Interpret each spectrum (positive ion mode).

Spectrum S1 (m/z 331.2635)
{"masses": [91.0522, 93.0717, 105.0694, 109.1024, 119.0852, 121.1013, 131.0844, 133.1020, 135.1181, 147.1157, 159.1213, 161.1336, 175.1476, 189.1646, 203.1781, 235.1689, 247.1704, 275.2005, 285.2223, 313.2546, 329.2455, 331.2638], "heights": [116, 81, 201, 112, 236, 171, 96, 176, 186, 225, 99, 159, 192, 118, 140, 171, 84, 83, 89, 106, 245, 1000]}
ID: Composition C22H35O2+; not identified further. Retention 8.2 min.
Fragment ions: 105.0694: C8H9+ | 119.0852: C9H11+ | 121.1013: C9H13+ | 131.0844: C10H11+ | 133.1020: C10H13+ | 147.1157: C11H15+ | 175.1476: C13H19+ | 189.1646: C14H21+ | 203.1781: C15H23+ | 235.1689: C15H23O2+ (C7H12 lost) | 247.1704: C16H23O2+ (C6H12 lost) | 275.2005: C18H27O2+ (C4H8 lost) | 285.2223: C20H29O+ (C2H6O lost) | 331.2638: C22H35O2+ (precursor)

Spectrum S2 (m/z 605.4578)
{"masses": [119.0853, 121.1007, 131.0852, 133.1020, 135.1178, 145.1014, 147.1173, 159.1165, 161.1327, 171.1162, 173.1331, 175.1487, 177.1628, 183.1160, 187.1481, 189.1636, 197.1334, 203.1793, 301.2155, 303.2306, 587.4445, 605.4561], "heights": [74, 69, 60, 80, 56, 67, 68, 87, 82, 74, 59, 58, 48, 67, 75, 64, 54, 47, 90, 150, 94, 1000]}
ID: Best ion formula, uncertain: C40H61O4+. Retention 7.5 min.
Fragment ions: 119.0853: C9H11+ | 121.1007: C9H13+ | 131.0852: C10H11+ | 133.1020: C10H13+ | 135.1178: C10H15+ | 145.1014: C11H13+ | 147.1173: C11H15+ | 159.1165: C12H15+ | 161.1327: C12H17+ | 171.1162: C13H15+ | 173.1331: C13H17+ | 175.1487: C13H19+ | 177.1628: C13H21+ | 183.1160: C14H15+ | 187.1481: C14H19+ | 189.1636: C14H21+ | 197.1334: C15H17+ | 203.1793: C15H23+ | 301.2155: C20H29O2+ | 303.2306: C20H31O2+ | 587.4445: C40H59O3+ (H2O lost) | 605.4561: C40H61O4+ (precursor)

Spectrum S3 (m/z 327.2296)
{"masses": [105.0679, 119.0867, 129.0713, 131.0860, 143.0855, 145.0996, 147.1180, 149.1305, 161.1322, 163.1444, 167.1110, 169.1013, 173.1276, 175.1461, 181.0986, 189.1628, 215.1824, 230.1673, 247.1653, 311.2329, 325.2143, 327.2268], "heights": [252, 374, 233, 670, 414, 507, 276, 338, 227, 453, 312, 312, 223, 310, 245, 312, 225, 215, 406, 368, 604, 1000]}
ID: Best ion formula, uncertain: C20H32NaO2+. Retention 7.8 min.
Fragment ions: 131.0860: C10H11+ | 143.0855: C11H11+ | 161.1322: C12H17+ | 169.1013: C13H13+ | 189.1628: C14H21+ | 230.1673: C16H22O+• | 247.1653: C14H24NaO2+ (C6H8 lost) | 327.2268: C20H32NaO2+ (precursor)

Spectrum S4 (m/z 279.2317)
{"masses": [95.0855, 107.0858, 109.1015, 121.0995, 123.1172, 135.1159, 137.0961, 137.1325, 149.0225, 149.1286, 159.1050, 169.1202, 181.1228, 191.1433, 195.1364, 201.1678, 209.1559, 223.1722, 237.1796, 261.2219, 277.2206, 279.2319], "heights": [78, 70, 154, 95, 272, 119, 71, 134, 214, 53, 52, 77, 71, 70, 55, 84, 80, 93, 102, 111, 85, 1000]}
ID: Composition C18H31O2+; not identified further. Retention 7.4 min.

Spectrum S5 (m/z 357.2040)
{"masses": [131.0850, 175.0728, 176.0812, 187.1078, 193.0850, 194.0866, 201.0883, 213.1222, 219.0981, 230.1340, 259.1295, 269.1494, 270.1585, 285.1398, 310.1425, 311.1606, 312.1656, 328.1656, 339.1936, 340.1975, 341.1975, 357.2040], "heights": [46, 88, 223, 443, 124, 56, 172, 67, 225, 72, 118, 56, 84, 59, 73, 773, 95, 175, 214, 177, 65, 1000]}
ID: Best ion formula, uncertain: C20H30NaO4+. This scan alone may not settle the call. Retention 5.2 min.
Possible structures for C20H30O4 [M+Na]+ (probability): Prostaglandin J2, CCCCCC(O)C=CC1C(=O)C=CC1CC=CCCCC(=O)O: 0.24 | other: 0.76
Fragment ions: 131.0850: C10H11+ | 175.0728: C9H12NaO2+ | 193.0850: C11H13O3+ | 201.0883: C11H14NaO2+ | 219.0981: C11H16NaO3+ | 259.1295: C14H20NaO3+ (C6H10O lost) | 269.1494: C16H22NaO2+ (C4H8O2 lost) | 270.1585: C16H23NaO2+• | 311.1606: C18H24NaO3+ (C2H6O lost) | 328.1656: C18H25NaO4+• | 339.1936: C20H28NaO3+ (H2O lost) | 357.2040: C20H30NaO4+ (precursor)

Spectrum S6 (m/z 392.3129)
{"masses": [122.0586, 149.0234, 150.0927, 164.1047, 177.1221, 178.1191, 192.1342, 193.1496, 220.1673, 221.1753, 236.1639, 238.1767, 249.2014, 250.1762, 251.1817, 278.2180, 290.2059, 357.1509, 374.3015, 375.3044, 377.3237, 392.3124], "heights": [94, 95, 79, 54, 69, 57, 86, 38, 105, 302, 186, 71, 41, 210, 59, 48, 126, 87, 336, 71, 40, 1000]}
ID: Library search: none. Candidate ion formulas, none certain: C19H42N3O5+ (score 0.80, explains 65%). If right, neutral C19H41N3O5, [M+H]+. If C19H42N3O5+: fragment formulas: 374.3015 C19H40N3O4+, 290.2059 C13H28N3O4+, 250.1762 C10H24N3O4+, 238.1767 C9H24N3O4+, 221.1753 C11H25O4+, 192.1342 C7H18N3O3+, 178.1191 C6H16N3O3+, 177.1221 C7H17N2O3+, 149.0234 C8H5O3+. Neutral losses: H2O to 374.3015. Retention 7.4 min.

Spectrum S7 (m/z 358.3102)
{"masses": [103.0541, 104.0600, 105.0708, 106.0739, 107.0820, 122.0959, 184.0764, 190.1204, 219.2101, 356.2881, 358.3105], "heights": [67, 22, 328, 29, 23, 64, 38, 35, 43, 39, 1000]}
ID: Likely formula C24H39NO ([M+H]+, ion C24H40NO+). Retention 8.7 min.
Fragment ions: 103.0541: C8H7+ | 105.0708: C8H9+ | 122.0959: C8H12N+ | 219.2101: C16H27+ | 358.3105: C24H40NO+ (precursor)

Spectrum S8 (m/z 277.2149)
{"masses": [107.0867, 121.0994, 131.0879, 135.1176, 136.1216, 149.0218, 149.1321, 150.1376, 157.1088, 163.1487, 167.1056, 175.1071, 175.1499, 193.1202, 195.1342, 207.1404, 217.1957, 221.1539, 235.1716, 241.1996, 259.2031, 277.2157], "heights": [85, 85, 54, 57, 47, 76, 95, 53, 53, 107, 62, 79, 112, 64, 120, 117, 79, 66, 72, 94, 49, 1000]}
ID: Best ion formula, uncertain: C18H29O2+. Retention 6.8 min.

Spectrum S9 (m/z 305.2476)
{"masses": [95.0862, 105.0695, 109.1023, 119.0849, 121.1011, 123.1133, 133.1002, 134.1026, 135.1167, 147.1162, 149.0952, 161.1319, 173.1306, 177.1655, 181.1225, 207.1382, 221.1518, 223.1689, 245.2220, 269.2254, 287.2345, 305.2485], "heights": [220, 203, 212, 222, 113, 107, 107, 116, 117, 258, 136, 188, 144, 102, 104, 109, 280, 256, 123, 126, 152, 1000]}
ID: Composition C20H33O2+; not identified further. Retention 8.5 min.
Fragment ions: 95.0862: C7H11+ | 105.0695: C8H9+ | 119.0849: C9H11+ | 121.1011: C9H13+ | 133.1002: C10H13+ | 135.1167: C10H15+ | 147.1162: C11H15+ | 149.0952: C10H13O+ | 161.1319: C12H17+ | 181.1225: C11H17O2+ | 207.1382: C13H19O2+ (C7H14 lost) | 223.1689: C14H23O2+ (C6H10 lost) | 269.2254: C20H29+ (2 H2O lost) | 305.2485: C20H33O2+ (precursor)

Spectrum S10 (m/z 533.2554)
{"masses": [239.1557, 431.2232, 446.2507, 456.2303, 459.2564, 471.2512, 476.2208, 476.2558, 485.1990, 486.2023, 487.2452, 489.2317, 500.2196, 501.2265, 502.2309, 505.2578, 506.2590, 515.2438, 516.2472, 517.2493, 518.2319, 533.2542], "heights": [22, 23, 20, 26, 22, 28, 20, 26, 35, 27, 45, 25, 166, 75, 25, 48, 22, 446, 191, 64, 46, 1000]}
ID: Best ion formula, uncertain: C33H33N4O3+. Retention 8.8 min.
Fragment ions: 239.1557: C16H19N2+ | 431.2232: C29H27N4+ | 459.2564: C31H31N4+ (C2H2O3 lost) | 476.2208: C32H30NO3+ (CH3N3 lost) | 485.1990: C31H25N4O2+ (C2H8O lost) | 500.2196: C32H28N4O2+• | 501.2265: C32H29N4O2+ (CH4O lost) | 505.2578: C32H33N4O2+ (CO lost) | 515.2438: C33H31N4O2+ (H2O lost) | 518.2319: C32H30N4O3+• | 533.2542: C33H33N4O3+ (precursor)

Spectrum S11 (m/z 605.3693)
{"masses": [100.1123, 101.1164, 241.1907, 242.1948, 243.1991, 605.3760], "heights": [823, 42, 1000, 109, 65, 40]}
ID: [M+H]+ of C35H48N4O5; probably Belamide A, COC1=CC(=O)N(C(=O)C(Cc2ccccc2)N(C)C(=O)C(C(C)C)N(C)C(=O)C(C(C)C)N(C)C)C1Cc1ccccc1 or a near isomer. Retention 3.3 min.
Possible structures for C35H48N4O5 [M+H]+ (probability): Belamide A, COC1=CC(=O)N(C(=O)C(Cc2ccccc2)N(C)C(=O)C(C(C)C)N(C)C(=O)C(C(C)C)N(C)C)C1Cc1ccccc1: 0.74 | other: 0.26
Fragment ions: 100.1123: C6H14N+ | 241.1907: C13H25N2O2+ | 605.3760: C35H49N4O5+ (precursor)

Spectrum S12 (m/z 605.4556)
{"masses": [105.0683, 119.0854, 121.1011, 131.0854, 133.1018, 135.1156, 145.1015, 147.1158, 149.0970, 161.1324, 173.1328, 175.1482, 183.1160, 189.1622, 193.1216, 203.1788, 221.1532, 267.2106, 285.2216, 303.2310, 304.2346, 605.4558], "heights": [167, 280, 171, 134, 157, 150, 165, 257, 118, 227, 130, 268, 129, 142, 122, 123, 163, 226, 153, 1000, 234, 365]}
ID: Best ion formula, uncertain: C40H61O4+. Retention 7.4 min.
Fragment ions: 119.0854: C9H11+ | 121.1011: C9H13+ | 131.0854: C10H11+ | 133.1018: C10H13+ | 135.1156: C10H15+ | 145.1015: C11H13+ | 147.1158: C11H15+ | 149.0970: C10H13O+ | 161.1324: C12H17+ | 173.1328: C13H17+ | 175.1482: C13H19+ | 183.1160: C14H15+ | 193.1216: C12H17O2+ | 203.1788: C15H23+ | 221.1532: C14H21O2+ | 267.2106: C20H27+ | 285.2216: C20H29O+ | 303.2310: C20H31O2+ | 605.4558: C40H61O4+ (precursor)

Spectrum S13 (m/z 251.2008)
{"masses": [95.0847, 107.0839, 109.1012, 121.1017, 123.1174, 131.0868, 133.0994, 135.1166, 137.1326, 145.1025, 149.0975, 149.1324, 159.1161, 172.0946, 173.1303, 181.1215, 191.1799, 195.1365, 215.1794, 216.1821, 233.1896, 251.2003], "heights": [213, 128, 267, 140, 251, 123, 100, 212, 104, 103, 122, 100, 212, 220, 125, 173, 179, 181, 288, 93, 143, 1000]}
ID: Tentatively the lipid FA 16:3 (C16H26O2, [M+H]+). Retention 6.3 min.
Fragment ions: 95.0847: C7H11+ | 109.1012: C8H13+ | 121.1017: C9H13+ | 123.1174: C9H15+ | 135.1166: C10H15+ | 137.1326: C10H17+ | 149.1324: C11H17+ | 181.1215: C11H17O2+ (C5H10 lost) | 191.1799: C14H23+ (C2H4O2 lost) | 215.1794: C16H23+ (2 H2O lost) | 233.1896: C16H25O+ (H2O lost) | 251.2003: C16H27O2+ (precursor)

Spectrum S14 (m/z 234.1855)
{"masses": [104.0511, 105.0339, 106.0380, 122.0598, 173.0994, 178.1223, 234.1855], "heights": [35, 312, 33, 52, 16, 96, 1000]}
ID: [M+H]+ of C15H23NO; best candidate, uncertain: N,N-dibutylbenzamide, CCCCN(CCCC)C(=O)c1ccccc1. Retention 4.5 min.
Possible structures for C15H23NO [M+H]+ (probability): N,N-dibutylbenzamide, CCCCN(CCCC)C(=O)c1ccccc1: 0.51 | other: 0.49
Fragment ions: 105.0339: C7H5O+ | 122.0598: C7H8NO+ | 178.1223: C11H16NO+ (C4H8 lost) | 234.1855: C15H24NO+ (precursor)

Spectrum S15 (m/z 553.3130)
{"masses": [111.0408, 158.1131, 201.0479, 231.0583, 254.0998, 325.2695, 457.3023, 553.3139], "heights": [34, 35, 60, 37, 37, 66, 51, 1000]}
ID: Composition C31H46NaO7+; not identified further. This ion alone may not settle the call. Retention 8.2 min.

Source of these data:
Sample origin: Cyanobacteria
MS platform: maXis
Project: Cyanobacteria Plate 32 33 34
MassIVE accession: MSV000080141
